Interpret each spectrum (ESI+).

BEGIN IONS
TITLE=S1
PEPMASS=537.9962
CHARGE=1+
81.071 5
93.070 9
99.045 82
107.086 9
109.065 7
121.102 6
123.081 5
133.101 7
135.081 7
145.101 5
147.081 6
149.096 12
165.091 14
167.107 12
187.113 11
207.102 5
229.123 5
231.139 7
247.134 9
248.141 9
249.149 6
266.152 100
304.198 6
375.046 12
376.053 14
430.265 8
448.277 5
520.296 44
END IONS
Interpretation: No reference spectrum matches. Formula: undetermined. Low-mass fragments fit 149.096 C10H13O+, 133.101 C10H13+, 123.081 C8H11O+, 121.102 C9H13+, 109.065 C7H9O+, 107.086 C8H11+, 99.045 C5H7O2+, 93.070 C7H9+. Retention time: 314 s.

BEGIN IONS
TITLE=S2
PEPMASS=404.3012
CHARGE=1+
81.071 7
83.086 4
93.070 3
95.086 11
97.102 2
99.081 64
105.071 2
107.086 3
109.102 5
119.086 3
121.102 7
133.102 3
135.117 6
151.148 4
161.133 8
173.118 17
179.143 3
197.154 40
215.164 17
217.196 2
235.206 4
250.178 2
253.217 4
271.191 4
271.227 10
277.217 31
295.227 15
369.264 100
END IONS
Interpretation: [M+NH4]+ of C21H38O6; a weak lead is Tricaproin (C6:0), CCCCCC(=O)OCC(COC(=O)CCCCC)OC(=O)CCCCC or something close to it. Estimated probability 0.52. Retention time: 320 s.
Peaks:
81.071: C6H9+
95.086: C7H11+
99.081: C6H11O+
109.102: C8H13+
121.102: C9H13+
135.117: C10H15+
161.133: C12H17+
173.118: C9H17O3+
197.154: C12H21O2+
215.164: C12H23O3+
253.217: C16H29O2+
271.227: C16H31O3+
277.217: C18H29O2+
295.227: C18H31O3+
369.264: C21H37O5+ loss of H2O + NH3

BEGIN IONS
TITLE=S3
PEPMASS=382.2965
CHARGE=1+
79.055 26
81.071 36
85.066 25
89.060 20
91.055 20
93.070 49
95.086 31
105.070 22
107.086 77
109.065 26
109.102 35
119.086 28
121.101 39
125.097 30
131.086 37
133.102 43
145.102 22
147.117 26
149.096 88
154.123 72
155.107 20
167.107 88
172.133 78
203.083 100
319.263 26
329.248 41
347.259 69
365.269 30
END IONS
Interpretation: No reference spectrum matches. Formula: undetermined. Low-mass fragments fit 155.107 C9H15O2+, 147.117 C11H15+, 145.102 C11H13+, 133.102 C10H13+, 131.086 C10H11+, 125.097 C8H13O+, 121.101 C9H13+, 119.086 C9H11+, 109.102 C8H13+, 109.065 C7H9O+, 107.086 C8H11+, 105.070 C8H9+, 95.086 C7H11+, 93.070 C7H9+, 91.055 C7H7+, 89.060 C4H9O2+, 85.066 C5H9O+, 81.071 C6H9+, 79.055 C6H7+. Retention time: 331 s.

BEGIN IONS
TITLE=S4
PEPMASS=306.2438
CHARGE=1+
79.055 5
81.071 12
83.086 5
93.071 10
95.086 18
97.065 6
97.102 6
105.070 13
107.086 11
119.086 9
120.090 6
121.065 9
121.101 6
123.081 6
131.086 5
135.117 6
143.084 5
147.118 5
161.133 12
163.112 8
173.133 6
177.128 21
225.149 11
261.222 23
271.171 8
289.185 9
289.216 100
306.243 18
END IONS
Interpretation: The ion is C19H32NO2+. Retention time: 337 s.

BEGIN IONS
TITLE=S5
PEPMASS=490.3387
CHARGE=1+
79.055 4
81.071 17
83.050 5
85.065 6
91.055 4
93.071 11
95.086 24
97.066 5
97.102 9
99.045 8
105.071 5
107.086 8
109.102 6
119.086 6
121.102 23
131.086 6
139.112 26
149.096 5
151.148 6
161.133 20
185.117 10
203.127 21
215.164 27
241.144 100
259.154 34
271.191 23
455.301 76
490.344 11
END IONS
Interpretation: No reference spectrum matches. Tentative formulas, best first: C25H48NO8+, score 0.65. Under C25H48NO8+: main product ions: 455.301 C25H43O7+, 271.191 C15H27O4+, 259.154 C13H23O5+, 241.144 C13H21O4+, 215.164 C12H23O3+, 185.117 C10H17O3+, 161.133 C12H17+, 151.148 C11H19+, 149.096 C10H13O+, 139.112 C9H15O+, 131.086 C10H11+, 121.102 C9H13+, 119.086 C9H11+, 109.102 C8H13+, 107.086 C8H11+, 105.071 C8H9+, 99.045 C5H7O2+, 97.102 C7H13+, 97.066 C6H9O+, 95.086 C7H11+, 93.071 C7H9+, 91.055 C7H7+, 85.065 C5H9O+, 83.050 C5H7O+, 81.071 C6H9+, 79.055 C6H7+. Retention time: 338 s.

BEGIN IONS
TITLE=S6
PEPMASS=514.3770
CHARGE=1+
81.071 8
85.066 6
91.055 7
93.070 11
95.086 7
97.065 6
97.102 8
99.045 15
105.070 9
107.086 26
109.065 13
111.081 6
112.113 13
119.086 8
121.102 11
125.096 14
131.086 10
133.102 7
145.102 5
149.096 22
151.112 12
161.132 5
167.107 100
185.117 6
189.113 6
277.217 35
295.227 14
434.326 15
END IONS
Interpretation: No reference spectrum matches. Formula: undetermined. Low-mass fragments fit 151.112 C10H15O+, 145.102 C11H13+, 133.102 C10H13+, 131.086 C10H11+, 125.096 C8H13O+, 121.102 C9H13+, 119.086 C9H11+, 112.113 C7H14N+, 111.081 C7H11O+, 109.065 C7H9O+, 107.086 C8H11+, 105.070 C8H9+, 99.045 C5H7O2+, 97.102 C7H13+, 97.065 C6H9O+, 95.086 C7H11+, 93.070 C7H9+, 91.055 C7H7+, 85.066 C5H9O+, 81.071 C6H9+. Retention time: 343 s.

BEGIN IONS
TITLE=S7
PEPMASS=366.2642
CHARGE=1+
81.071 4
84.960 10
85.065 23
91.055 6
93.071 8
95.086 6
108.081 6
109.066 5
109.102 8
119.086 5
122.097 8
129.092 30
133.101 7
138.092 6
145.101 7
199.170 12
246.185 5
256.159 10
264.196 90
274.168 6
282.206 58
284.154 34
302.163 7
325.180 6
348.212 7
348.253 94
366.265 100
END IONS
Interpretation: C21H36NO4+; most likely C21H35NO4 as [M+H]+. No structure assigned. Retention time: 345 s.

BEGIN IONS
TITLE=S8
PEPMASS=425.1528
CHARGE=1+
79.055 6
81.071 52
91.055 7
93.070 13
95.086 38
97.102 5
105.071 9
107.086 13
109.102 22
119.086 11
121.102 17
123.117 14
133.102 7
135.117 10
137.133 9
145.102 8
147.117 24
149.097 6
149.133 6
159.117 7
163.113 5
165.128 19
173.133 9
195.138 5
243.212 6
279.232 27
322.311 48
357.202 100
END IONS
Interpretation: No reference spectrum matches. Formula: undetermined. Low-mass fragments fit 173.133 C13H17+, 159.117 C12H15+, 149.133 C11H17+, 149.097 C10H13O+, 147.117 C11H15+, 145.102 C11H13+, 137.133 C10H17+, 135.117 C10H15+, 133.102 C10H13+, 123.117 C9H15+, 121.102 C9H13+, 119.086 C9H11+, 109.102 C8H13+, 107.086 C8H11+, 105.071 C8H9+, 95.086 C7H11+, 93.070 C7H9+, 91.055 C7H7+, 81.071 C6H9+, 79.055 C6H7+. Retention time: 347 s.

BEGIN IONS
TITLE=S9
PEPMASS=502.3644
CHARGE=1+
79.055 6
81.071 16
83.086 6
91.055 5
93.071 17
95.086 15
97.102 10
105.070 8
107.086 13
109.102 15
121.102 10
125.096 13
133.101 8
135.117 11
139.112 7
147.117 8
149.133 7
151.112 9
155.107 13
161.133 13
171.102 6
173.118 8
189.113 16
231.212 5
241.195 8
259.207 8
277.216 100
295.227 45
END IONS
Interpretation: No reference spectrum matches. Tentative formulas, best first: C29H48N3O4+, score 0.49. Low-mass fragments fit 173.118 C9H17O3+, 171.102 C9H15O3+, 161.133 C12H17+, 155.107 C9H15O2+, 151.112 C10H15O+, 149.133 C11H17+, 147.117 C11H15+, 139.112 C9H15O+, 135.117 C10H15+, 133.101 C10H13+, 121.102 C9H13+, 109.102 C8H13+, 107.086 C8H11+, 105.070 C8H9+, 97.102 C7H13+, 95.086 C7H11+, 93.071 C7H9+, 91.055 C7H7+, 83.086 C6H11+, 81.071 C6H9+, 79.055 C6H7+. Retention time: 348 s.

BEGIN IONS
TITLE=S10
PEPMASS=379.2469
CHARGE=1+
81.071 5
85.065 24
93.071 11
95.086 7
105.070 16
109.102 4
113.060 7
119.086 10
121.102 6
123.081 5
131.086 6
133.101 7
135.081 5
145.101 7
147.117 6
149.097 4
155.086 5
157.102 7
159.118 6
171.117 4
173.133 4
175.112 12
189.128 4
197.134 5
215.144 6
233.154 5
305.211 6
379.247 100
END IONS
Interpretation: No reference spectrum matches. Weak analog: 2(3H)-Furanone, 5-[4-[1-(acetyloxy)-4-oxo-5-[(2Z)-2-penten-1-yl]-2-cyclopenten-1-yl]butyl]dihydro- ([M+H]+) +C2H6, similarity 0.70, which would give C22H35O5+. Tentative formulas, best first: C22H35O5+, score 0.27. Low-mass fragments fit 173.133 C13H17+, 159.118 C12H15+, 157.102 C12H13+, 155.086 C12H11+, 149.097 C10H13O+, 147.117 C11H15+, 145.101 C11H13+, 133.101 C10H13+, 131.086 C10H11+, 123.081 C8H11O+, 121.102 C9H13+, 119.086 C9H11+, 113.060 C6H9O2+, 109.102 C8H13+, 105.070 C8H9+, 95.086 C7H11+, 93.071 C7H9+, 85.065 C5H9O+, 81.071 C6H9+. Retention time: 354 s.

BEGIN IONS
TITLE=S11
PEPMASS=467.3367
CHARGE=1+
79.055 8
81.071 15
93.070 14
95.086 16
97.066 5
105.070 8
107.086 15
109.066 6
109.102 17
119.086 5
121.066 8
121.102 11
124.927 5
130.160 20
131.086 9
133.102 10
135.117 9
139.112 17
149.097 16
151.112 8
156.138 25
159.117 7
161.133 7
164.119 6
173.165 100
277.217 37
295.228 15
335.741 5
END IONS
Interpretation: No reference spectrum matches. Formula: undetermined. Low-mass fragments fit 164.119 C9H14N3+, 161.133 C12H17+, 149.097 C10H13O+, 135.117 C10H15+, 133.102 C10H13+, 131.086 C10H11+, 130.160 C8H20N+, 121.102 C9H13+, 121.066 C8H9O+, 119.086 C9H11+, 109.102 C8H13+, 109.066 C7H9O+, 107.086 C8H11+, 105.070 C8H9+, 97.066 C6H9O+, 95.086 C7H11+, 93.070 C7H9+, 81.071 C6H9+, 79.055 C6H7+. Retention time: 356 s.

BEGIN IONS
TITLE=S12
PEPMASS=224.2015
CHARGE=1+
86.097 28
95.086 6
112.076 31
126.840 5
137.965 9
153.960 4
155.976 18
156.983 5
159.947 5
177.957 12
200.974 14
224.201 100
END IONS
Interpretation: Best ion formula, uncertain: C14H26NO+. Retention time: 358 s.

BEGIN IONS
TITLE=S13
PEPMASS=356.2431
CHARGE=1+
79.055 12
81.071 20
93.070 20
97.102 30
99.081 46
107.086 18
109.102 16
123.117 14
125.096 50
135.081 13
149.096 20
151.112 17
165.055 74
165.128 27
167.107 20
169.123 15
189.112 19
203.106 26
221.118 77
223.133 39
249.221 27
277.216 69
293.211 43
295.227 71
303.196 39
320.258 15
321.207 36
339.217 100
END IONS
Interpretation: C19H34NO5+; most likely C19H30O5 as [M+NH4]+. No structure assigned. Estimated probability 0.74. Retention time: 362 s.
Peaks:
79.055: C6H7+
81.071: C6H9+
93.070: C7H9+
97.102: C7H13+
99.081: C6H11O+
107.086: C8H11+
109.102: C8H13+
123.117: C9H15+
125.096: C8H13O+
135.081: C9H11O+
149.096: C10H13O+
151.112: C10H15O+
165.055: C9H9O3+
165.128: C11H17O+
167.107: C10H15O2+
169.123: C10H17O2+
189.112: C9H17O4+
223.133: C13H19O3+
293.211: C18H29O3+ loss of CH5NO2
303.196: C19H27O3+ loss of 2 H2O + NH3
321.207: C19H29O4+ loss of H2O + NH3
339.217: C19H31O5+ loss of NH3

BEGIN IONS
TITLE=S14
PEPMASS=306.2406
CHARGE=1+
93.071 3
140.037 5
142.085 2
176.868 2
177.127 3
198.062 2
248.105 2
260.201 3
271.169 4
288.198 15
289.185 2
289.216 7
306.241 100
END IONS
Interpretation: The ion is C17H33NNaO2+. This ion alone may not settle the call. Retention time: 363 s.

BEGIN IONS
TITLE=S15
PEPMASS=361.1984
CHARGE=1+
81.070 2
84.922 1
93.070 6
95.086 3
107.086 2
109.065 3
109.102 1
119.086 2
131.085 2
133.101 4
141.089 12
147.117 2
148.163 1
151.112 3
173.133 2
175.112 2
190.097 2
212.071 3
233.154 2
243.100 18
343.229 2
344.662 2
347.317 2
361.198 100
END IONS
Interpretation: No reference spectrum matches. Formula: undetermined. Low-mass fragments fit 173.133 C13H17+, 147.117 C11H15+, 133.101 C10H13+, 119.086 C9H11+, 109.102 C8H13+, 107.086 C8H11+, 95.086 C7H11+, 93.070 C7H9+, 81.070 C6H9+. Retention time: 363 s.

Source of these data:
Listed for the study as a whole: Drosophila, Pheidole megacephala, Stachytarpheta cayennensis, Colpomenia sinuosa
Instrument: Q Exactive
Method: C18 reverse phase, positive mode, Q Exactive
Latitude and longitude as deposited: 21.64 N, 158.07 W
Extract: methanol (100%)
Material: seawater dissolved organic matter
Project: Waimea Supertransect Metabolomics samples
